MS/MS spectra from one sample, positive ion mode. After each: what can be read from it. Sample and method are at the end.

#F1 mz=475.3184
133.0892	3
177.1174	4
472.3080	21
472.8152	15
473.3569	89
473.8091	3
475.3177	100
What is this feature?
Ion formula probably C27H43N2O5+. The call may need more than this one scan. Some main peaks are unassigned, so the spectrum may be mixed. Elutes at 7.2 min.

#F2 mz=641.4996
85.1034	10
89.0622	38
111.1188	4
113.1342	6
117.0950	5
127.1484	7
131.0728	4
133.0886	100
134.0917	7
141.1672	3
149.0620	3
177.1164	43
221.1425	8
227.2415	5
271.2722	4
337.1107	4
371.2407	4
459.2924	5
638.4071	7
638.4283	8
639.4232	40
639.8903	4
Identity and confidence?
Small ions: 127.1484 C9H19+, 113.1342 C8H17+. No formula scored well. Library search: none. Elutes at 7.3 min.

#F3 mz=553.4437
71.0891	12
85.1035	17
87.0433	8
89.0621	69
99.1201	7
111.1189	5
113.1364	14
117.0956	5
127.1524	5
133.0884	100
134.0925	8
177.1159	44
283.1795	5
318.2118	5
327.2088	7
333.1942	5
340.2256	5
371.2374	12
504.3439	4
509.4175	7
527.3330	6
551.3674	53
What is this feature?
The ion is C28H61N2O8+. This ion alone may not settle the call. Elutes at 7.3 min.

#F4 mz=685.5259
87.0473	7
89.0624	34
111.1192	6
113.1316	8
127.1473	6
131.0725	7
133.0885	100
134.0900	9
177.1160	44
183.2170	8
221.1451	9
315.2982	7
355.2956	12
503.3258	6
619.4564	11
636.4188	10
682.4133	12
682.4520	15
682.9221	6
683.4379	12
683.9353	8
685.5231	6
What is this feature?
Small ions: 127.1473 C9H19+, 113.1316 C8H17+. No formula scored well. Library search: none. Elutes at 7.3 min.

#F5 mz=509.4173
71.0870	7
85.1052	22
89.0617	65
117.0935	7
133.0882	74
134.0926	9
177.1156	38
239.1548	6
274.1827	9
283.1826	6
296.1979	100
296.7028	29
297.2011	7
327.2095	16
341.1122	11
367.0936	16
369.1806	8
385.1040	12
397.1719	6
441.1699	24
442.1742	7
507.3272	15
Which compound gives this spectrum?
Small ions: 89.0617 C4H9O2+, 71.0870 C5H11+. Commonly read as 89.0617 (polyethylene glycol unit), though other structures fit. No formula scored well. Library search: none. Elutes at 7.5 min.

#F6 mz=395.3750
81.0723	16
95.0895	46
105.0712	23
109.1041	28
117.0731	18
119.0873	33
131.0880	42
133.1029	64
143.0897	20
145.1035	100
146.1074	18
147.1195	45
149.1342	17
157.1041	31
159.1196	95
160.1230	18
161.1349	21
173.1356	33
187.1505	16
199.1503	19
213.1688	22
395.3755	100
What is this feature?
Small ions: 149.1342 C11H17+. No formula scored well. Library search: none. Elutes at 7.8 min.

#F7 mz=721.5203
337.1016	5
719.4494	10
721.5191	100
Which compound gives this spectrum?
Ion formula probably C40H74NaO9+. This ion alone may not settle the call. Elutes at 8.0 min.

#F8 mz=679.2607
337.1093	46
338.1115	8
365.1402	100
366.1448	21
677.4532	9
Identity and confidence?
Tentative formulas, best first: C33H43O15+ (score 0.44, explains 86%). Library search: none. Elutes at 8.7 min.

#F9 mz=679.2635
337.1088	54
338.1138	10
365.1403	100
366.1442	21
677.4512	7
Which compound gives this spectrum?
Tentative formulas, best first: C33H43O15+ (score 0.22, explains 84%). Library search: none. Elutes at 8.7 min.

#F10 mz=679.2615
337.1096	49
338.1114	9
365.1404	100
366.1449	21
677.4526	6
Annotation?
Tentative formulas, best first: C33H43O15+ (score 0.39, explains 81%). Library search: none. Elutes at 8.7 min.

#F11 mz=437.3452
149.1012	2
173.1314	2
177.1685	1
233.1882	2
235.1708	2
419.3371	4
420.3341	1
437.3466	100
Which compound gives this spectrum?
The ion is C30H45O2+. This scan alone may not settle the call. Elutes at 8.9 min.

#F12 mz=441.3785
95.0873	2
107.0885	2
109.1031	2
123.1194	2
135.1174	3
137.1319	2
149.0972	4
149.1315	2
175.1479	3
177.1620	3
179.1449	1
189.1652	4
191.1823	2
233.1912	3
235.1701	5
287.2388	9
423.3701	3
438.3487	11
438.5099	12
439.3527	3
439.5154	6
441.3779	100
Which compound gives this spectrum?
Ion formula probably C30H49O2+. This scan alone may not settle the call. Elutes at 8.9 min.

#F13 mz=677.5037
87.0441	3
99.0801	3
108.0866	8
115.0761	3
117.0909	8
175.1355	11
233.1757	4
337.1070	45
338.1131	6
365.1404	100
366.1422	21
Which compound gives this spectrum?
Ion formula probably C37H70N2NaO7+. This scan alone may not settle the call. Elutes at 9.0 min.

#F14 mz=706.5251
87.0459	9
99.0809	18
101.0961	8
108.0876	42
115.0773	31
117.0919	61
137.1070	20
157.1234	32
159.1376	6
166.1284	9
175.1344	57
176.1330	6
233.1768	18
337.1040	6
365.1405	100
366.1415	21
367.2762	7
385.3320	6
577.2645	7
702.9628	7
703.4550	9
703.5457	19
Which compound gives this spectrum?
Ion formula probably C41H73NO6P+. This ion alone may not settle the call. Elutes at 9.2 min.

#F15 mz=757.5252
117.0928	2	C6H13O2+
157.1082	1
175.1345	1
184.0769	1	C12H10NO+
186.1285	1	C13H16N+
337.1093	1
389.2570	1
447.3002	2
505.3384	2
563.3752	1
621.4215	1
622.4207	1
679.4623	1
737.5165	1
755.4689	1
757.5269	100	C42H75N2NaO6P+ (precursor)
What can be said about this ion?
Ion formula probably C42H75N2NaO6P+. This ion alone may not settle the call. Elutes at 9.3 min.

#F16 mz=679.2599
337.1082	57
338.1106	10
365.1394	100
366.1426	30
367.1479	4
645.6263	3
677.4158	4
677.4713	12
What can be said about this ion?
Tentative formulas, best first: C33H43O15+ (score 0.32, explains 77%). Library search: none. Elutes at 9.4 min.

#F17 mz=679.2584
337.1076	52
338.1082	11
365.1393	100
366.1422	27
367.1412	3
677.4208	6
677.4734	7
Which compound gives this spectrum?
Tentative formulas, best first: C33H43O15+ (score 0.40, explains 82%); C31H44NaO15+ (score 0.13, explains 82%). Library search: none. Elutes at 9.4 min.

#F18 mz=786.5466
108.0870	2
117.0930	6	C6H13O2+
157.1061	2
175.1355	4
184.0719	1
331.2106	1
337.1058	2
389.2532	2
447.2953	2
505.3413	1
563.3656	1
564.3850	1
621.4297	1
679.4628	2
698.9419	1
786.5462	100	C44H78NNaO7P+ (precursor)
Annotation?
Tentatively the lipid PC O-36:6 (C44H78NO7P, [M+Na]+). This ion alone may not settle the call. Elutes at 9.5 min.

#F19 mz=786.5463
117.0907	2	C6H13O2+
157.1048	1
166.1283	1
175.1337	1	C9H19O3+
215.1500	1
233.1779	1
331.2136	1
337.1064	1
365.1394	1
389.2553	2
447.2953	1
505.3419	2
563.3870	2
621.4279	2
622.4301	1
679.4692	1
737.5131	2
786.5482	100	C44H78NNaO7P+ (precursor)
What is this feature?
Tentatively the lipid PC O-36:6 (C44H78NO7P, [M+Na]+). This ion alone may not settle the call. Elutes at 9.5 min.

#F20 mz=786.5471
99.0813	1	C6H11O+
115.0766	1	C6H11O2+
117.0914	2	C6H13O2+
157.1035	1
175.1345	1	C9H19O3+
186.1232	1
233.1786	1
331.2134	1
337.1091	1
389.2560	1
447.2891	1
505.3412	1
563.3871	1
621.4263	1
679.4693	1
680.4750	1
737.5145	1
738.5151	1	C43H74NNaO5P+
786.5471	100	C44H78NNaO7P+ (precursor)
Identity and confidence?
Likely the lipid PC O-36:6 (C44H78NO7P, [M+Na]+). This ion alone may not settle the call. Elutes at 9.6 min.

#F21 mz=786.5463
115.0760	1	C6H11O2+
117.0911	1	C6H13O2+
137.1100	1
157.1051	1
157.1234	1	C9H17O2+
175.1348	1	C9H19O3+
233.1776	1
337.1062	1
389.2536	1
445.2801	1
447.2971	1
503.3147	1
505.3392	2
563.3848	1
621.4191	1
677.4463	1	C37H67NaO7P+
680.4730	1
784.5146	1
785.0318	1
786.5461	100	C44H78NNaO7P+ (precursor)
Identity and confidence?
Tentatively the lipid PC O-36:6 (C44H78NO7P, [M+Na]+). This ion alone may not settle the call. Elutes at 9.6 min.

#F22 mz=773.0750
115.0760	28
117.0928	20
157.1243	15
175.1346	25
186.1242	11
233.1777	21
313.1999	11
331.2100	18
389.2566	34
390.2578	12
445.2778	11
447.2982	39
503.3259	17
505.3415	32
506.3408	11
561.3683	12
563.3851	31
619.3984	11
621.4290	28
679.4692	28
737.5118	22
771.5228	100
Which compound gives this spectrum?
Small ions: 157.1243 C9H17O2+, 117.0928 C6H13O2+. No formula scored well. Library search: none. Elutes at 9.7 min.

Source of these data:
Source: Homo sapiens
Instrument: maXis
Study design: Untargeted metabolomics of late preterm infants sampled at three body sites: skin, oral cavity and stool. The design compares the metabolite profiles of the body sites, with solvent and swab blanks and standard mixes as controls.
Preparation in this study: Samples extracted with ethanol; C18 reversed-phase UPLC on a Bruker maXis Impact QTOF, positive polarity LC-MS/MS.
Material: skin swab
Method: C18 RP-UPLC maXis Impact positive mode
Clinical group: healthy late preterm infant
Accession: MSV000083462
